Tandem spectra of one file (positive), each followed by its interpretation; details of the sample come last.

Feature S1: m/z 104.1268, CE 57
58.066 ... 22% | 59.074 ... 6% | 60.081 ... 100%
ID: No confident formula. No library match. The spectrum may be mixed. RT = 1.8 min

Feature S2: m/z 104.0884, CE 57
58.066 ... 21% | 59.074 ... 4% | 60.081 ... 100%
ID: Best ion formula, uncertain: C5H12NO+. The selected precursor is its M+2 isotope peak. Confidence 0.66. The spectrum may be mixed. RT = 1.9 min

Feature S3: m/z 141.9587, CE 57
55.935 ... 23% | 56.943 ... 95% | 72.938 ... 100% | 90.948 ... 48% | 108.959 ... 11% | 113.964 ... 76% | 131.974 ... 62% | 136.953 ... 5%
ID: Likely inorganic or metal-containing ion. Confidence 0.80. RT = 1.9 min

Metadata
Acquired on: Thermo Q Exactive HF hybrid Orbitrap
This injection: medium: Brain Heart Infusion; material: bacterial growth medium; run type: medium control; dose: 20 µM; chromatography: HILIC; ACQUITY UPLC BEH Amide (150 x 2.1mm,1.7um); sample source: bacterial growth media
Data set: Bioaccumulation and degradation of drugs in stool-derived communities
